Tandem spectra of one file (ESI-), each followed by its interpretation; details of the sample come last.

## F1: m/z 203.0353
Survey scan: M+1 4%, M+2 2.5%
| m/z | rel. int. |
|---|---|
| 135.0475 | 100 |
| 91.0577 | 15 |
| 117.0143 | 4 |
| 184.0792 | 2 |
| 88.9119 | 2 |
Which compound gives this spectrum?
Ranked ion formulas (unconfirmed): C8H11O4S- (score 0.33, explains 74%). Retention time: 570 s. Collision energy 30.

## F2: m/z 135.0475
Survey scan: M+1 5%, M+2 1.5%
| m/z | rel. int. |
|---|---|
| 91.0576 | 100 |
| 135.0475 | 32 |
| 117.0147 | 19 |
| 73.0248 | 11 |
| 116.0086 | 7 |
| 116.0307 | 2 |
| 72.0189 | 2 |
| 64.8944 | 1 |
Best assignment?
Precursor loses CO2 to 91.0576. Ranked ion formulas (unconfirmed): C5H11O2S- (score 0.24, explains 47%). Retention time: 571 s. Collision energy 30.

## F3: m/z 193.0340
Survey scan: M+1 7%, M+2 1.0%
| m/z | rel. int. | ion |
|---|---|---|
| 135.0475 | 100 |  |
| 113.0229 | 77 | C5H5O3- loss of CH4O4 |
| 59.0123 | 67 | C2H3O2- loss of C4H6O5 |
| 72.9915 | 63 | C2HO3- loss of C4H8O4 |
| 71.0123 | 37 | C3H3O2- loss of C3H6O5 |
| 85.0281 | 36 | C4H5O2- loss of C2H4O5 |
| 73.0281 | 23 | C3H5O2- loss of C3H4O5 |
| 101.0230 | 20 | C4H5O3- loss of C2H4O4 |
| 90.9319 | 20 |  |
| 103.0021 | 14 | C3H3O4- loss of C3H6O3 |
Best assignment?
Tentatively 2,3,4,5-tetrahydroxy-6-oxohexanoic acid, O=CC(O)C(O)C(O)C(O)C(=O)O or a related isomer (C6H10O7, [M-H]-). Likely class: Organooxygen compounds. Retention time: 572 s. Collision energy 30.
Possible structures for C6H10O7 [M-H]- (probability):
- 2,3,4,5-tetrahydroxy-6-oxohexanoic acid, O=CC(O)C(O)C(O)C(O)C(=O)O, p=0.61
- Glucuronic acid, O=C(O)C1OC(O)C(O)C(O)C1O, p=0.15
- 2,3,4-trihydroxy-3-(hydroxymethyl)-5-oxopentanoic acid, O=CC(O)C(O)(CO)C(O)C(=O)O, p=0.04
- other, p=0.20

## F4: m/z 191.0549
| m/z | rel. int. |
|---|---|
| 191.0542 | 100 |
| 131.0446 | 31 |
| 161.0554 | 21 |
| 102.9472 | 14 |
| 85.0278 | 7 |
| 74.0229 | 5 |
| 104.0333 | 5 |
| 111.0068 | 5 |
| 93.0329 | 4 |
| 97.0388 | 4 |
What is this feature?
The ion is C7H11O6-. May be an in-source fragment. The spectrum may be mixed. Retention time: 573 s. Collision energy 30.

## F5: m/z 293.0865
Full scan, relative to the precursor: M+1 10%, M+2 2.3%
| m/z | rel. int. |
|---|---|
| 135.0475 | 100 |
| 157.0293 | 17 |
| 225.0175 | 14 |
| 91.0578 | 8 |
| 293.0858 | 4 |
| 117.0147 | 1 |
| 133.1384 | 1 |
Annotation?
Ranked ion formulas (unconfirmed): C15H17O4S- (score 0.15, explains 91%). Retention time: 573 s. Collision energy 30.

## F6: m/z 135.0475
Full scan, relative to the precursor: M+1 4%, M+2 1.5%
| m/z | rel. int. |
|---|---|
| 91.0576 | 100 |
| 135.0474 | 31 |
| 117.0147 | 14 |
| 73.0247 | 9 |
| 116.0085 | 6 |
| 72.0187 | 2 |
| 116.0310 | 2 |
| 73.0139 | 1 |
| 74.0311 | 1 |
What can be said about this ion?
Precursor loses CO2 to 91.0576. Ranked ion formulas (unconfirmed): C5H11O2S- (score 0.16, explains 41%). Retention time: 575 s. Collision energy 30.

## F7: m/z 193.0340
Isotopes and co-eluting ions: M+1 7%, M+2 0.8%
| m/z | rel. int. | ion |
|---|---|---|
| 72.9916 | 100 | C2HO3- loss of C4H8O4 |
| 59.0123 | 90 | C2H3O2- loss of C4H6O5 |
| 113.0228 | 89 | C5H5O3- loss of CH4O4 |
| 71.0122 | 52 | C3H3O2- loss of C3H6O5 |
| 85.0279 | 49 | C4H5O2- loss of C2H4O5 |
| 73.0280 | 38 | C3H5O2- loss of C3H4O5 |
| 101.0226 | 34 | C4H5O3- loss of C2H4O4 |
| 135.0474 | 24 |  |
| 103.0025 | 19 | C3H3O4- loss of C3H6O3 |
| 95.0127 | 17 | C5H3O2- loss of CH6O5 |
What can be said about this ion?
Tentatively 2,3,4,5-tetrahydroxy-6-oxohexanoic acid, O=CC(O)C(O)C(O)C(O)C(=O)O or a related isomer (C6H10O7, [M-H]-). Likely class: Organooxygen compounds. Retention time: 576 s. Collision energy 30.
Possible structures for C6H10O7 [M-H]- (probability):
- 2,3,4,5-tetrahydroxy-6-oxohexanoic acid, O=CC(O)C(O)C(O)C(O)C(=O)O, p=0.63
- Glucuronic acid, O=C(O)C1OC(O)C(O)C(O)C1O, p=0.15
- 2,3,4-trihydroxy-3-(hydroxymethyl)-5-oxopentanoic acid, O=CC(O)C(O)(CO)C(O)C(=O)O, p=0.04
- other, p=0.18

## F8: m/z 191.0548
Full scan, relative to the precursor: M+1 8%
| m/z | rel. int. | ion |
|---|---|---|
| 191.0547 | 100 | precursor |
| 85.0279 | 10 | C4H5O2- loss of C3H6O4 |
| 102.9472 | 5 |  |
| 131.0446 | 4 |  |
| 127.0385 | 2 | C6H7O3- loss of CH2O2 + H2O |
| 111.0064 | 1 | C5H3O3- loss of C2H8O3 |
| 93.0330 | 1 | C6H5O- loss of CH6O5 |
| 87.0073 | 1 | C3H3O3- loss of C4H8O3 |
Annotation?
[M-H]- of C7H12O6, probably Quinic acid, O=C(O)C1(O)CC(O)C(O)C(O)C1. Likely class: Organooxygen compounds. Retention time: 576 s. Collision energy 30.
Possible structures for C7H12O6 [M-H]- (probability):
- Quinic acid, O=C(O)C1(O)CC(O)C(O)C(O)C1, p=0.71
- other, p=0.29

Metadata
Sample origin: Homo sapiens
Instrument: Thermo Q Exactive Plus Orbitrap
Run details: time: time point 19; material: jejunum lumen supernatant; method: HILIC, negative mode; factor: Time point 19
Data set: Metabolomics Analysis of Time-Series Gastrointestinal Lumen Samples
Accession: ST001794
